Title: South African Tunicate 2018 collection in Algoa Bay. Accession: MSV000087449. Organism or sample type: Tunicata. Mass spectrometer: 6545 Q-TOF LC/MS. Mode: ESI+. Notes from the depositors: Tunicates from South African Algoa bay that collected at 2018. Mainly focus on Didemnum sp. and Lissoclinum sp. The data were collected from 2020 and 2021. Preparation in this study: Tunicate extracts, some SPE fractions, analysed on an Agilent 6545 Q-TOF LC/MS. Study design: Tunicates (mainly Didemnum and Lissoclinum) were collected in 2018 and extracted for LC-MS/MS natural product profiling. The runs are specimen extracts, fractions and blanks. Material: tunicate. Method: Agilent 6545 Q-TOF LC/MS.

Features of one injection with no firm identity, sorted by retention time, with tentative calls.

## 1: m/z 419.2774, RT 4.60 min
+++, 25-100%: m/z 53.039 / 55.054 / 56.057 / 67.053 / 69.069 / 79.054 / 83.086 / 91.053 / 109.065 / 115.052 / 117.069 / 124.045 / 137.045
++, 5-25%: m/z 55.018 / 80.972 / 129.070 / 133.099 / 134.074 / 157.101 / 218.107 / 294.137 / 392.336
Tentative composition C23H40NaO5+. This ion alone may not settle the call.
Assigned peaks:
- 157.101 C12H13+
- 137.045 C4H9O5+
- 134.074 C9H10O+•
- 129.070 C10H9+
- 117.069 C9H9+
- 109.065 C7H9O+
- 91.053 C7H7+
- 83.086 C6H11+
- 79.054 C6H7+
- 67.053 C5H7+
- 55.054 C4H7+
- 55.018 C3H3O+
- 53.039 C4H5+

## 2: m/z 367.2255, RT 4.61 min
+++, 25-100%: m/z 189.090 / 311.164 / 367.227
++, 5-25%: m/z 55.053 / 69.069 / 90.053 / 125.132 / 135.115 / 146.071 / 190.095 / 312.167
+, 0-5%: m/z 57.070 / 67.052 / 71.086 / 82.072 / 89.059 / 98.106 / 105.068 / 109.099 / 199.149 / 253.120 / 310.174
Tentative composition C22H32NaO3+. This ion alone may not settle the call.

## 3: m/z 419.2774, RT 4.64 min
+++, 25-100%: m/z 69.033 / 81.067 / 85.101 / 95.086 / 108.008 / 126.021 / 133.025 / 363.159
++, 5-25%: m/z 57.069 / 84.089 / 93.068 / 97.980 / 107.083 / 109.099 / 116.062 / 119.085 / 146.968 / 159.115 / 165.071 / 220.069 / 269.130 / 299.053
Tentative composition C23H40NaO5+. This ion alone may not settle the call.
Assigned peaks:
- 220.069 C10H13NaO4+•
- 165.071 C13H9+
- 133.025 C6H6NaO2+
- 119.085 C9H11+
- 116.062 C9H8+•
- 95.086 C7H11+
- 85.101 C6H13+
- 69.033 C4H5O+
- 57.069 C4H9+

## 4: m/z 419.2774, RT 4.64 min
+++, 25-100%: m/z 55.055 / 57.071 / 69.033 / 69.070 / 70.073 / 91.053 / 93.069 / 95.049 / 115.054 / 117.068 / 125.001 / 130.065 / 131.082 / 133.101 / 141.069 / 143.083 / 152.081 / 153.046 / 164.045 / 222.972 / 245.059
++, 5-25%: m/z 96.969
Tentative composition C23H40NaO5+. This ion alone may not settle the call.
Assigned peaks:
- 141.069 C11H9+
- 133.101 C10H13+
- 115.054 C9H7+
- 95.049 C6H7O+
- 69.070 C5H9+
- 69.033 C4H5O+
- 55.055 C4H7+

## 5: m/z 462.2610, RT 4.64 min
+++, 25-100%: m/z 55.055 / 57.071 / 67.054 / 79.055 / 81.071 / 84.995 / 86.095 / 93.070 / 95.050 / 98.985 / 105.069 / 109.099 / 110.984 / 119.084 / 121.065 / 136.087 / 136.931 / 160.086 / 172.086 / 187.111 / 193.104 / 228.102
Low-mass fragments fit 172.086 C10H10N3+, 160.086 C9H10N3+, 136.087 C7H10N3+, 95.050 C6H7O+, 93.070 C7H9+, 79.055 C6H7+, 67.054 C5H7+, 57.071 C4H9+.

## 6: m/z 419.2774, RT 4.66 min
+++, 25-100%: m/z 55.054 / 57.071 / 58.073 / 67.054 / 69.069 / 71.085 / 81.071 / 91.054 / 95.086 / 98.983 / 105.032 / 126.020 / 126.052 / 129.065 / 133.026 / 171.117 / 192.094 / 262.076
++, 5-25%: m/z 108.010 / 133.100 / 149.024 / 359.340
Tentative composition C23H40NaO5+. This ion alone may not settle the call.

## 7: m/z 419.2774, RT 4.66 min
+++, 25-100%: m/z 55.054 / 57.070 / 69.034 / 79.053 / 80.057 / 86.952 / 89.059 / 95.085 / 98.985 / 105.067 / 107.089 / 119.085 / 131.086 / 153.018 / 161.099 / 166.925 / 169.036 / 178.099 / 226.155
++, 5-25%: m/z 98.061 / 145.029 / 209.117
Tentative composition C23H40NaO5+. This ion alone may not settle the call.
Assigned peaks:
- 209.117 C12H17O3+
- 178.099 C11H14O2+•
- 153.018 C7H5O4+
- 145.029 C9H5O2+
- 131.086 C10H11+
- 119.085 C9H11+
- 95.085 C7H11+
- 69.034 C4H5O+
- 57.070 C4H9+
- 55.054 C4H7+

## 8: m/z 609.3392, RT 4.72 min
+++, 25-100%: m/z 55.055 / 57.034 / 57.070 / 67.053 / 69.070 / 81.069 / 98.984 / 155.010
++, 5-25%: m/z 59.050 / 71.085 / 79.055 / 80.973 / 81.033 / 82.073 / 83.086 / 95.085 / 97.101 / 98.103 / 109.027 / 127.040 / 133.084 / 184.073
Tentative composition C34H50NaO8+. This scan alone may not settle the call.
Chance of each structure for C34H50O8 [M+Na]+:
- Cc1cc(CCC(=O)OCCOCCOCCOC(=O)CCc2cc(C)c(O)c(C(C)(C)C)c2)cc(C(C)(C)C)c1O, p=0.30
- Cc1cc(CCC(=O)OCCOCCOCCOC(=O)CCc2cc(C)c(O)c(C(C)(C)C)c2)cc(CC(C)C)c1O, p=0.04
- Cc1cc(CCC(=O)OCCOCCOCCOC(=O)CCc2cc(C)c(O)c(CC(C)C)c2)cc(CC(C)C)c1O, p=0.03
- none of these, p=0.63
Assigned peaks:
- 109.027 C6H5O2+
- 97.101 C7H13+
- 95.085 C7H11+
- 83.086 C6H11+
- 81.069 C6H9+
- 81.033 C5H5O+
- 79.055 C6H7+
- 71.085 C5H11+
- 69.070 C5H9+
- 67.053 C5H7+
- 59.050 C3H7O+
- 57.070 C4H9+
- 57.034 C3H5O+
- 55.055 C4H7+

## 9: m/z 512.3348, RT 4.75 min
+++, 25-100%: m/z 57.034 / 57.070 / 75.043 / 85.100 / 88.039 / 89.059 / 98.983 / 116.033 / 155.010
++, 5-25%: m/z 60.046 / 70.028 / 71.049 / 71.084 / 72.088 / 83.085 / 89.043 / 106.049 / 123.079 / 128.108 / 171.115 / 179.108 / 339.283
Probably LPS O-18:0, C24H50NO8P, as [M+H]+.
Assigned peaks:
- 155.010 C3H8O5P+
- 128.108 C7H14NO+
- 106.049 C3H8NO3+
- 98.983 H4O4P+
- 89.059 C4H9O2+
- 88.039 C3H6NO2+
- 85.100 C6H13+
- 83.085 C6H11+
- 75.043 C3H7O2+
- 71.049 C4H7O+
- 70.028 C3H4NO+
- 57.070 C4H9+
- 57.034 C3H5O+

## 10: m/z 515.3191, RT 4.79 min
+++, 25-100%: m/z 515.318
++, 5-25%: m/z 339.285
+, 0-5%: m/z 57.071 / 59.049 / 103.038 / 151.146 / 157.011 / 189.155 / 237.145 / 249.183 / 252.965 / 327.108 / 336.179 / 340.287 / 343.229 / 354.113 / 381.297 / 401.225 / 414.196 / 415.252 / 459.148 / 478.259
Precursor loses C6H8O6 to 339.285. Low-mass fragments fit 103.038 C4H7O3+, 59.049 C3H7O+.

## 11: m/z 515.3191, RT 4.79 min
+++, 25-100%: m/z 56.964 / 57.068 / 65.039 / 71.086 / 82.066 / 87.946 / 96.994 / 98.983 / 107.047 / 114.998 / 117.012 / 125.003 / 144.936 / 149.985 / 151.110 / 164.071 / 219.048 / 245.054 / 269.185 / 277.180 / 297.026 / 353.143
Low-mass fragments fit 71.086 C5H11+, 65.039 C5H5+.

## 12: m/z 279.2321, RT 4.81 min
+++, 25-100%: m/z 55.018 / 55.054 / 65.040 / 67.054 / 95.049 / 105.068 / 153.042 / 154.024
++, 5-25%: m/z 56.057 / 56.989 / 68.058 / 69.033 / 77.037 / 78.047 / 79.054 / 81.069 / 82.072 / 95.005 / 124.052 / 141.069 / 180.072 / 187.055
Ion formula C18H31O2+; adduct and structure open.

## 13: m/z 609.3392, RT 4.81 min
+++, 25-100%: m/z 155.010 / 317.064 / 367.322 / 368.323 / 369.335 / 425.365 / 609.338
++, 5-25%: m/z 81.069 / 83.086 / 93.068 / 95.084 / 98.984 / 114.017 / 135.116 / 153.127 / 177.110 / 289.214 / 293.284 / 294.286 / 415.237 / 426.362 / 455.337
Tentative composition C34H50NaO8+.
Assigned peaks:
- 609.338 C34H50NaO8+ (precursor)
- 455.337 C26H47O6+
- 369.335 C23H45O3+
- 367.322 C23H43O3+
- 317.064 C14H14NaO7+
- 293.284 C20H37O+
- 289.214 C17H30NaO2+
- 153.127 C10H17O+
- 83.086 C6H11+
- 81.069 C6H9+

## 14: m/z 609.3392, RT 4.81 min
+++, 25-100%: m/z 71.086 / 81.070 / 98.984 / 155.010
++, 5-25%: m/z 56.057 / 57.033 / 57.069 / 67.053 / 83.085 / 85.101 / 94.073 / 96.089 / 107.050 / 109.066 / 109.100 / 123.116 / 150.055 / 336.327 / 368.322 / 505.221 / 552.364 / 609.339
Tentative composition C34H50NaO8+.
Assigned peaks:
- 609.339 C34H50NaO8+ (precursor)
- 123.116 C9H15+
- 85.101 C6H13+
- 83.085 C6H11+
- 81.070 C6H9+
- 71.086 C5H11+
- 57.069 C4H9+
- 57.033 C3H5O+

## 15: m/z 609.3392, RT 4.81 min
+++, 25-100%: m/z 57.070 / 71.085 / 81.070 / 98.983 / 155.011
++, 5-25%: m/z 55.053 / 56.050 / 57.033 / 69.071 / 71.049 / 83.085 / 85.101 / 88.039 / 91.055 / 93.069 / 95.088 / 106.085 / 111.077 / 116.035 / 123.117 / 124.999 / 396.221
A weak lead: LPI 20:1, C29H55O12P, [M+H-H2O]+. This scan alone may not settle the call.
Assigned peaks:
- 155.011 C3H8O5P+
- 124.999 C2H6O4P+
- 123.117 C9H15+
- 98.983 H4O4P+
- 93.069 C7H9+
- 91.055 C7H7+
- 85.101 C6H13+
- 83.085 C6H11+
- 81.070 C6H9+
- 71.085 C5H11+
- 71.049 C4H7O+
- 69.071 C5H9+
- 57.070 C4H9+
- 57.033 C3H5O+
- 55.053 C4H7+

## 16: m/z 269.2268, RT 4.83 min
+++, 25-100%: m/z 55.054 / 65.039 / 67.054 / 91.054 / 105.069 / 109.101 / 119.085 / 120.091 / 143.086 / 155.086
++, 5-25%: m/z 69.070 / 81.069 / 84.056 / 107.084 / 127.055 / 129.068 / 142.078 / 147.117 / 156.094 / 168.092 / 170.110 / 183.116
Tentative composition C20H29+.
Assigned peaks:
- 183.116 C14H15+ (C6H14 lost)
- 170.110 C13H14+•
- 156.094 C12H12+•
- 155.086 C12H11+
- 147.117 C11H15+
- 143.086 C11H11+
- 142.078 C11H10+•
- 119.085 C9H11+
- 109.101 C8H13+
- 105.069 C8H9+
- 91.054 C7H7+
- 69.070 C5H9+
- 67.054 C5H7+
- 65.039 C5H5+
- 55.054 C4H7+

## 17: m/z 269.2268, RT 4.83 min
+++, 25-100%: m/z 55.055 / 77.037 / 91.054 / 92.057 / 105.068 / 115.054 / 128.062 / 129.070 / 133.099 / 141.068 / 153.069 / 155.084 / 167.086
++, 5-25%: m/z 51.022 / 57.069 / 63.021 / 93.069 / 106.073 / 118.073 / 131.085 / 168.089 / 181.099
Ion formula C20H29+; adduct and structure open.

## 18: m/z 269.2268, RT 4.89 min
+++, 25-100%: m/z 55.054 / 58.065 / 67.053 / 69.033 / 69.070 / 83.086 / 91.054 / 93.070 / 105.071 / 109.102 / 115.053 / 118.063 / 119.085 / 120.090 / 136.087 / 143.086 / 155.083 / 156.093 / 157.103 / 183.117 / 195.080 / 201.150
Tentative composition C20H29+.
Assigned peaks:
- 183.117 C14H15+ (C6H14 lost)
- 156.093 C12H12+•
- 143.086 C11H11+
- 119.085 C9H11+
- 115.053 C9H7+
- 109.102 C8H13+
- 105.071 C8H9+
- 93.070 C7H9+
- 91.054 C7H7+
- 83.086 C6H11+
- 69.070 C5H9+
- 55.054 C4H7+

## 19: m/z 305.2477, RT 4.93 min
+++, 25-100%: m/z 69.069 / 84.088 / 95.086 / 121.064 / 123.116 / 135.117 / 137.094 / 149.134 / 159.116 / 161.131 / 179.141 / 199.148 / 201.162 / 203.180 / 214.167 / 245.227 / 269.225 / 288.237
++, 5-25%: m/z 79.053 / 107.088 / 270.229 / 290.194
Ion formula C20H33O2+; adduct and structure open.

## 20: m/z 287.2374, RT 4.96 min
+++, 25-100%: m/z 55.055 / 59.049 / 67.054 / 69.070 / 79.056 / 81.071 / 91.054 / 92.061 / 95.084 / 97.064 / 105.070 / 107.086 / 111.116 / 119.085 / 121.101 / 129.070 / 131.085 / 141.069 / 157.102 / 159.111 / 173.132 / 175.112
Likely formula C20H30O ([M+H]+, ion C20H31O+).
Assigned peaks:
- 175.112 C12H15O+
- 173.132 C13H17+
- 157.102 C12H13+
- 131.085 C10H11+
- 129.070 C10H9+
- 121.101 C9H13+
- 119.085 C9H11+
- 107.086 C8H11+
- 105.070 C8H9+
- 97.064 C6H9O+
- 92.061 C7H8+•
- 91.054 C7H7+
- 69.070 C5H9+
- 67.054 C5H7+
- 59.049 C3H7O+
- 55.055 C4H7+

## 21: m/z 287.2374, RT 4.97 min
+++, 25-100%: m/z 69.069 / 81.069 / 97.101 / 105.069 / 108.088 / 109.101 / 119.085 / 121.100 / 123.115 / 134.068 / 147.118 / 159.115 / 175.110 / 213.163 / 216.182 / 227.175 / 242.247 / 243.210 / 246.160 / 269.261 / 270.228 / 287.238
Ion formula C20H31O+; adduct and structure open.

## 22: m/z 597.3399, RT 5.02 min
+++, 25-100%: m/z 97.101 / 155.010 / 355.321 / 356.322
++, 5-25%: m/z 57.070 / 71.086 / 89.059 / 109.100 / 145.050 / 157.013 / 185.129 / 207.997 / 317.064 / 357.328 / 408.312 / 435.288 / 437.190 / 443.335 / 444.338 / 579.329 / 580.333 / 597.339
A weak lead: LPI 19:0, C28H55O12P, [M+H-H2O]+. This scan alone may not settle the call.
Assigned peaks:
- 597.339 C28H54O11P+ (precursor)
- 579.329 C28H52O10P+ (H2O lost)
- 443.335 C25H47O6+
- 435.288 C22H44O6P+
- 355.321 C22H43O3+
- 155.010 C3H8O5P+
- 145.050 C6H9O4+
- 97.101 C7H13+
- 89.059 C4H9O2+
- 71.086 C5H11+
- 57.070 C4H9+
